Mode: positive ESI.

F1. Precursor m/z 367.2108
x:83.0494 I:77 annotation:C5H7O+; x:99.0443 I:196 annotation:C5H7O2+; x:101.0599 I:72 annotation:C5H9O2+; x:107.0858 I:79 annotation:C8H11+; x:123.0419 I:249; x:125.0963 I:73 annotation:C8H13O+; x:225.1102 I:106; x:267.1572 I:198; x:349.2018 I:75 annotation:C20H29O5+; x:367.2114 I:999 annotation:C20H31O6+ precursor
Interpretation: Ion C20H31O6+, likely [M+H]+ of C20H30O6; structure open. A better scan would help confirm this. Retention time: 2.7 min.

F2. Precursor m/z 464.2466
x:97.1014 I:216 annotation:C7H13+; x:125.0963 I:379 annotation:C8H13O+; x:139.0756 I:999 annotation:C8H11O2+; x:167.0706 I:586 annotation:C9H11O3+; x:189.1125 I:297 annotation:C9H17O4+; x:227.1283 I:941 annotation:C12H19O4+; x:241.1075 I:222 annotation:C12H17O5+; x:245.1387 I:584 annotation:C12H21O5+; x:411.2007 I:253 annotation:C21H31O8+; x:429.2118 I:303 annotation:C21H33O9+
Interpretation: Tentative composition C21H38NO10+. Retention time: 2.7 min.

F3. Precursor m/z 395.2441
x:97.1012 I:389 annotation:C7H13+; x:99.0441 I:502 annotation:C5H7O2+; x:107.0856 I:503 annotation:C8H11+; x:123.0805 I:371; x:125.0963 I:999 annotation:C8H13O+; x:127.1121 I:431 annotation:C8H15O+; x:143.1068 I:390 annotation:C8H15O2+; x:217.1432 I:619 annotation:C11H21O4+; x:262.1183 I:417; x:395.2423 I:895 annotation:C22H35O6+ precursor
Interpretation: Tentative composition C22H35O6+. Retention time: 2.8 min.
Possible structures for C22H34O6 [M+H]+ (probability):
- 22% CC1(C)OC2(CCC(C)(C3CCC(C4(C)CCC(=O)O4)O3)O2)C2(C)CCC1O2
- 78% not listed

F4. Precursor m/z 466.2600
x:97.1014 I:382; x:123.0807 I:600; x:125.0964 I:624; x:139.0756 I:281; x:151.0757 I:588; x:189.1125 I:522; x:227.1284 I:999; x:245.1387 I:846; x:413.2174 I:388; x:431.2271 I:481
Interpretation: Low-mass fragments fit 97.1014 C7H13+. Tentative formulas, best first: C25H40NO5S+ (96% of fragment height). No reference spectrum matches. Retention time: 2.7 min.

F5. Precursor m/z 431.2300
x:81.0701 I:412 annotation:C6H9+; x:95.0856 I:346 annotation:C7H11+; x:97.1014 I:486 annotation:C7H13+; x:99.0443 I:637 annotation:C5H7O2+; x:107.0858 I:443 annotation:C8H11+; x:123.0806 I:801; x:125.0963 I:999 annotation:C8H13O+; x:151.0756 I:479 annotation:C9H11O2+; x:189.1126 I:335 annotation:C9H17O4+; x:209.1177 I:622 annotation:C12H17O3+
Interpretation: Ion C21H35O9+, likely [M+H]+ of C21H34O9; structure open. A better scan would help confirm this. Retention time: 2.7 min.

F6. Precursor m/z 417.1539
x:99.0442 I:350 annotation:C5H7O2+; x:123.0806 I:194; x:131.0493 I:170 annotation:C9H7O+; x:163.0757 I:162 annotation:C10H11O2+; x:167.0706 I:730 annotation:C9H11O3+; x:173.0600 I:144 annotation:C11H9O2+; x:181.0498 I:776 annotation:C9H9O4+; x:191.0705 I:999 annotation:C11H11O3+; x:192.0740 I:131; x:213.1125 I:360 annotation:C11H17O4+
Interpretation: Ion formula C22H25O8+; adduct and structure open. A better scan would help confirm this. Retention time: 2.7 min.

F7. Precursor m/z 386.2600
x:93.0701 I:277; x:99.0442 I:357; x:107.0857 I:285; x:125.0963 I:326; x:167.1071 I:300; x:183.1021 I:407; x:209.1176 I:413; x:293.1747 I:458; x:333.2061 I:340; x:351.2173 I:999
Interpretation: Low-mass fragments fit 107.0857 C8H11+, 93.0701 C7H9+. No confident formula. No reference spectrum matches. Retention time: 2.8 min.

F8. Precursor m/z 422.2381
x:97.1014 I:208 annotation:C7H13+; x:125.0963 I:352 annotation:C8H13O+; x:143.0706 I:407 annotation:C7H11O3+; x:189.1125 I:317 annotation:C9H17O4+; x:199.0968 I:343 annotation:C10H15O4+; x:213.1124 I:181 annotation:C11H17O4+; x:217.1075 I:271 annotation:C10H17O5+; x:227.1283 I:999 annotation:C12H19O4+; x:245.1387 I:312 annotation:C12H21O5+; x:387.2021 I:713 annotation:C19H31O8+
Interpretation: Tentative composition C19H36NO9+. Retention time: 2.7 min.

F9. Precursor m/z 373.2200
x:55.0548 I:437 annotation:C4H7+; x:83.0858 I:999 annotation:C6H11+; x:97.1013 I:619 annotation:C7H13+; x:107.0857 I:334 annotation:C8H11+; x:111.0806 I:517 annotation:C7H11O+; x:125.0963 I:989 annotation:C8H13O+; x:169.1225 I:325 annotation:C10H17O2+; x:189.1122 I:382 annotation:C9H17O4+; x:293.2107 I:343 annotation:C18H29O3+; x:311.2209 I:335 annotation:C18H31O4+
Interpretation: Ion C19H33O7+, likely [M+H]+ of C19H32O7; structure open. Retention time: 2.8 min.

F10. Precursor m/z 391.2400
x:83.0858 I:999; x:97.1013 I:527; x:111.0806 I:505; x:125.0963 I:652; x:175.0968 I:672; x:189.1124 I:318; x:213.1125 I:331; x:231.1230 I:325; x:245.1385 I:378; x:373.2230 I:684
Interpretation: Low-mass fragments fit 97.1013 C7H13+, 83.0858 C6H11+. No confident formula. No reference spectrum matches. Retention time: 2.7 min.

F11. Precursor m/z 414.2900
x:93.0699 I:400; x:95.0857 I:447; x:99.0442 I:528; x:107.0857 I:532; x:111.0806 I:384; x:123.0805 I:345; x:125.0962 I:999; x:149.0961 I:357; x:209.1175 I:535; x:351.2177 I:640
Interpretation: Low-mass fragments fit 107.0857 C8H11+, 95.0857 C7H11+, 93.0699 C7H9+. No confident formula. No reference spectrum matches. Retention time: 2.8 min.

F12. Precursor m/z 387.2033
x:69.0703 I:478 annotation:C5H9+; x:83.0858 I:349 annotation:C6H11+; x:97.0650 I:287 annotation:C6H9O+; x:97.1014 I:590 annotation:C7H13+; x:107.0857 I:254 annotation:C8H11+; x:125.0963 I:782 annotation:C8H13O+; x:143.0706 I:999 annotation:C7H11O3+; x:189.1124 I:480 annotation:C9H17O4+; x:227.1282 I:390 annotation:C12H19O4+; x:387.2033 I:421 annotation:C19H31O8+ precursor
Interpretation: Ion C19H31O8+, likely [M+H]+ of C19H30O8; structure open. Retention time: 2.7 min.

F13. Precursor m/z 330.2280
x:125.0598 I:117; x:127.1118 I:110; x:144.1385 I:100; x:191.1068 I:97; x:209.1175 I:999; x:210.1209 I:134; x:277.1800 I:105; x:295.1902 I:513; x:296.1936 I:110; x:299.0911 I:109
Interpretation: Ion C17H32NO5+, likely [M+NH4]+ of C17H28O5; structure open. Much of the strong signal is not assigned to this ion. Retention time: 2.7 min.

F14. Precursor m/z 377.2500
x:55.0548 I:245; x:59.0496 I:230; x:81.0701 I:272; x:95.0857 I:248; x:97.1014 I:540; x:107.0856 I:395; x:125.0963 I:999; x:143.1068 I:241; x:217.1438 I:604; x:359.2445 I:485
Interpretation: Low-mass fragments fit 107.0856 C8H11+, 97.1014 C7H13+, 95.0857 C7H11+, 81.0701 C6H9+, 59.0496 C3H7O+, 55.0548 C4H7+. No confident formula. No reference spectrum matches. Retention time: 2.8 min.

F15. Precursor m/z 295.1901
x:95.0857 I:113 annotation:C7H11+; x:121.1013 I:114 annotation:C9H13+; x:125.0599 I:260 annotation:C7H9O2+; x:127.1119 I:204 annotation:C8H15O+; x:155.1069 I:96 annotation:C9H15O2+; x:163.1120 I:147 annotation:C11H15O+; x:181.1225 I:116 annotation:C11H17O2+; x:191.1069 I:152 annotation:C12H15O2+; x:209.1176 I:999 annotation:C12H17O3+; x:210.1210 I:137
Interpretation: Ion C17H27O4+, likely [M+H]+ of C17H26O4; structure open. Retention time: 2.8 min.

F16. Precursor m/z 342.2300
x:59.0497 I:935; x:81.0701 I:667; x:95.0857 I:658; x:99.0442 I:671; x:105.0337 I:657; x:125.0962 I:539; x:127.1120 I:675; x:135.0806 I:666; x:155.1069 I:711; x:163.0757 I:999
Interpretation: Low-mass fragments fit 95.0857 C7H11+, 81.0701 C6H9+, 59.0497 C3H7O+. No confident formula. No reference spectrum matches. Retention time: 2.8 min.

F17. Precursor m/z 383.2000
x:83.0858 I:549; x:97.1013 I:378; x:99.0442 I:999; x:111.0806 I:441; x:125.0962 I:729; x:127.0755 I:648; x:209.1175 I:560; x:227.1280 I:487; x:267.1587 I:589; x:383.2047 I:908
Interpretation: Low-mass fragments fit 97.1013 C7H13+, 83.0858 C6H11+. Tentative formulas, best first: C19H31N2O4S+ (96% of fragment height). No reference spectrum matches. Retention time: 2.8 min.

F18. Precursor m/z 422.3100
x:67.0546 I:155 annotation:C5H7+; x:81.0701 I:138 annotation:C6H9+; x:109.1013 I:330 annotation:C8H13+; x:123.0418 I:156; x:125.0962 I:122 annotation:C8H13O+; x:155.1069 I:187 annotation:C9H15O2+; x:173.1176 I:296 annotation:C9H17O3+; x:229.1438 I:999 annotation:C12H21O4+; x:230.1472 I:141; x:269.1747 I:140
Interpretation: Probably MG 18:1;O3, C21H40O7, as [M+NH4]+. Retention time: 2.8 min.

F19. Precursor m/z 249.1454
x:81.0701 I:66 annotation:C6H9+; x:93.0698 I:61 annotation:C7H9+; x:95.0858 I:63 annotation:C7H11+; x:107.0857 I:73 annotation:C8H11+; x:121.1013 I:104 annotation:C9H13+; x:145.1017 I:72 annotation:C11H13+; x:161.0945 I:145 annotation:C9H14NaO+; x:163.1123 I:68 annotation:C11H15O+; x:231.1387 I:73; x:249.1467 I:999 annotation:C13H22NaO3+ precursor
Interpretation: Tentative composition C13H22NaO3+. Retention time: 2.7 min.

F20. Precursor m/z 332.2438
x:71.0495 I:246 annotation:C4H7O+; x:93.0701 I:238 annotation:C7H9+; x:107.0857 I:232 annotation:C8H11+; x:109.0650 I:407 annotation:C7H9O+; x:123.0806 I:371; x:137.0599 I:284 annotation:C8H9O2+; x:149.0600 I:999 annotation:C9H9O2+; x:155.1070 I:224 annotation:C9H15O2+; x:279.1954 I:513 annotation:C17H27O3+; x:297.1700 I:684
Interpretation: Ion C17H34NO5+, likely [M+NH4]+ of C17H30O5; structure open. Retention time: 2.7 min.

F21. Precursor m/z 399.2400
x:71.0495 I:208 annotation:C4H7O+; x:99.0442 I:529 annotation:C5H7O2+; x:107.0858 I:147 annotation:C8H11+; x:123.0807 I:157; x:125.0963 I:192 annotation:C8H13O+; x:165.0914 I:155 annotation:C10H13O2+; x:183.1012 I:231 annotation:C10H15O3+; x:347.1850 I:149 annotation:C20H27O5+; x:365.1955 I:154 annotation:C20H29O6+; x:399.2379 I:999 annotation:C21H35O7+ precursor
Interpretation: Tentative composition C21H35O7+. A better scan would help confirm this. Retention time: 2.8 min.

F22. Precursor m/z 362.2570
x:55.0548 I:480 annotation:C4H7+; x:59.0497 I:556 annotation:C3H7O+; x:83.0494 I:699 annotation:C5H7O+; x:85.0286 I:958 annotation:C4H5O2+; x:101.0599 I:999 annotation:C5H9O2+; x:107.0857 I:377 annotation:C8H11+; x:125.0963 I:577 annotation:C8H13O+; x:143.1070 I:535 annotation:C8H15O2+; x:181.0498 I:478 annotation:C9H9O4+; x:329.1024 I:348
Interpretation: Ion C18H36NO6+, likely [M+NH4]+ of C18H32O6; structure open. Retention time: 2.7 min.

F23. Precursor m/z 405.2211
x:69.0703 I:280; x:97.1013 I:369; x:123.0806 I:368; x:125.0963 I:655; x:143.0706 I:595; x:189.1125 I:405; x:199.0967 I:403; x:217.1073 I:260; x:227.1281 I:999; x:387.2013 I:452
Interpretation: Low-mass fragments fit 97.1013 C7H13+, 69.0703 C5H9+. No confident formula. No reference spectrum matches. Retention time: 2.7 min.

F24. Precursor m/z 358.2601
x:95.0857 I:145 annotation:C7H11+; x:125.0963 I:136 annotation:C8H13O+; x:127.1121 I:175 annotation:C8H15O+; x:153.0913 I:142 annotation:C9H13O2+; x:155.1070 I:158 annotation:C9H15O2+; x:209.1176 I:999; x:210.1210 I:131; x:277.1800 I:149 annotation:C17H25O3+; x:295.1902 I:822 annotation:C17H27O4+; x:296.1936 I:153
Interpretation: Tentative composition C19H36NO5+. Retention time: 2.7 min.

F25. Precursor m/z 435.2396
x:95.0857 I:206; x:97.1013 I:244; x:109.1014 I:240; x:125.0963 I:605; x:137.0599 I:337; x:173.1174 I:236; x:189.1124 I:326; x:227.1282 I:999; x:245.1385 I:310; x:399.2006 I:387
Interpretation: Tentative composition C20H36NO9+. The selected precursor is its M+1 isotope peak. Retention time: 2.7 min.

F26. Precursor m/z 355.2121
x:83.0858 I:487 annotation:C6H11+; x:97.1014 I:314 annotation:C7H13+; x:107.0858 I:258 annotation:C8H11+; x:111.0807 I:395 annotation:C7H11O+; x:125.0963 I:547 annotation:C8H13O+; x:175.0967 I:336 annotation:C8H15O4+; x:189.1121 I:260 annotation:C9H17O4+; x:209.1174 I:397 annotation:C12H17O3+; x:305.0698 I:247; x:355.2107 I:999 annotation:C19H31O6+ precursor
Interpretation: Tentative composition C19H31O6+. Retention time: 2.8 min.

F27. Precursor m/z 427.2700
x:59.0497 I:96 annotation:C3H7O+; x:71.0495 I:43 annotation:C4H7O+; x:83.0494 I:58 annotation:C5H7O+; x:93.0701 I:49 annotation:C7H9+; x:99.0443 I:100 annotation:C5H7O2+; x:107.0857 I:49 annotation:C8H11+; x:109.0650 I:51 annotation:C7H9O+; x:125.0962 I:57 annotation:C8H13O+; x:127.0756 I:92 annotation:C7H11O2+; x:427.2682 I:999 annotation:C21H40NaO7+ precursor
Interpretation: Tentative composition C21H40NaO7+. This ion alone may not settle the call. Retention time: 2.8 min.

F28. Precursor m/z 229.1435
x:67.0546 I:172 annotation:C5H7+; x:81.0702 I:275 annotation:C6H9+; x:86.0603 I:206; x:109.1014 I:199 annotation:C8H13+; x:119.0857 I:179 annotation:C9H11+; x:123.1170 I:217 annotation:C9H15+; x:147.1171 I:937 annotation:C11H15+; x:165.1277 I:431 annotation:C11H17O+; x:175.1120 I:194 annotation:C12H15O+; x:229.1438 I:999 annotation:C12H21O4+ precursor
Interpretation: Probably FA 12:2;O2, C12H20O4, as [M+H]+. Retention time: 2.7 min.

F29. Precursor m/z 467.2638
x:97.1014 I:121 annotation:C7H13+; x:125.0962 I:170 annotation:C8H13O+; x:189.1124 I:140 annotation:C9H17O4+; x:227.1281 I:185 annotation:C12H19O4+; x:245.1384 I:166 annotation:C12H21O5+; x:251.1256 I:999 annotation:C12H20NaO4+; x:252.1288 I:130; x:265.1412 I:119 annotation:C13H22NaO4+; x:293.1361 I:154 annotation:C14H22NaO5+; x:467.2669 I:232 annotation:C23H40NaO8+ precursor
Interpretation: Tentative composition C23H40NaO8+. This spectrum alone may not be enough to confirm it. Retention time: 2.8 min.

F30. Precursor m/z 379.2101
x:59.0497 I:174 annotation:C3H7O+; x:95.0856 I:161 annotation:C7H11+; x:97.1013 I:141 annotation:C7H13+; x:99.0442 I:142 annotation:C5H7O2+; x:107.0857 I:178 annotation:C8H11+; x:125.0963 I:290 annotation:C8H13O+; x:127.1119 I:163 annotation:C8H15O+; x:218.1468 I:162; x:263.1255 I:222 annotation:C13H20NaO4+; x:379.2100 I:999 annotation:C19H32NaO6+ precursor
Interpretation: Tentative composition C19H32NaO6+. This ion alone may not settle the call. Retention time: 2.8 min.

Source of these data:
Sample origin: Homo sapiens
Acquired on: Q Exactive
Material: arm skin swab
Method: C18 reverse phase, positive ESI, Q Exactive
Extract: ethanol-water (9:1)
Time: day 8
